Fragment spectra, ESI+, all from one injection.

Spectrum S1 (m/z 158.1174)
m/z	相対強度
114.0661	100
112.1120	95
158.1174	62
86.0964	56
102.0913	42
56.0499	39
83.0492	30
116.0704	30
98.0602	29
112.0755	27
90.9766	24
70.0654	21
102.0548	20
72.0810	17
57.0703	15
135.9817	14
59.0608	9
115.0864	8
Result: Ion C8H16NO2+, likely [M+H]+ of C8H15NO2; structure open. Retention time: 9.2 min.
Peak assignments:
56.0499 C3H6N+ loss of C5H10O2
57.0703 C4H9+ loss of C4H7NO2
70.0654 C4H8N+ loss of C4H8O2
72.0810 C4H10N+ loss of C4H6O2
83.0492 C5H7O+ loss of C3H9NO
86.0964 C5H12N+ loss of C3H4O2
98.0602 C5H8NO+ loss of C3H8O
102.0548 C4H8NO2+ loss of C4H8
102.0913 C5H12NO+ loss of C3H4O
112.0755 C6H10NO+ loss of C2H6O
112.1120 C7H14N+ loss of CH2O2
116.0704 C5H10NO2+ loss of C3H6
158.1174 precursor

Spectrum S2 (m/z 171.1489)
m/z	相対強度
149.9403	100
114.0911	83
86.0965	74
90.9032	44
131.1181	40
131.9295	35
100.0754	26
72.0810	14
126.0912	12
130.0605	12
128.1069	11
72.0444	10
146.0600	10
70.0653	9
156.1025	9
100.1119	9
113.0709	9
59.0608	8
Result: Composition C9H19N2O+; not identified further. This scan alone may not settle the call. Retention time: 9.2 min.
Peak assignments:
59.0608 C2H7N2+ loss of C7H12O
70.0653 C4H8N+ loss of C5H11NO
72.0444 C3H6NO+ loss of C6H13N
72.0810 C4H10N+ loss of C5H9NO
86.0965 C5H12N+ loss of C4H7NO
100.0754 C5H10NO+ loss of C4H9N
100.1119 C6H14N+ loss of C3H5NO
113.0709 C5H9N2O+ loss of C4H10
114.0911 C6H12NO+ loss of C3H7N
126.0912 C7H12NO+ loss of C2H7N
128.1069 C7H14NO+ loss of C2H5N
131.1181 C6H15N2O+ loss of C3H4

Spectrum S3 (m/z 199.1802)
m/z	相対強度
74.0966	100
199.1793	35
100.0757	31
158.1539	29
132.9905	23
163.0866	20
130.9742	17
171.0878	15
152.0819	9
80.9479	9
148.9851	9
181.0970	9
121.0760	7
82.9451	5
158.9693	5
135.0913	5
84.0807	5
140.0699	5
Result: Ion C11H23N2O+, likely [M+H]+ of C11H22N2O; structure open. Likely class: Organic carbonic acids and derivatives. Retention time: 9.2 min.
Peak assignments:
74.0966 C4H12N+ loss of C7H11NO
84.0807 C5H10N+ loss of C6H13NO
100.0757 C5H10NO+ loss of C6H13N
158.1539 C9H20NO+ loss of C2H3N
199.1793 precursor
Ranked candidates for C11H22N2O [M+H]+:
3-cyclohexyl-1,1-diethylurea, CCN(CC)C(=O)NC1CCCCC1 (0.18)
none of these (0.82)

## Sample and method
Species: Homo sapiens
MS platform: Q Exactive
Study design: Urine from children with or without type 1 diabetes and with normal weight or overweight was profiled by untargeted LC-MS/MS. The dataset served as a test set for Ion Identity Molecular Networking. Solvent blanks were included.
Material: urine
Method: C18 RP-UHPLC, positive mode, Q Exactive
Clinical group: no diabetes, overweight
Study: IIN - Seed Urine Data
Keywords: Urine, Diabetes, Human
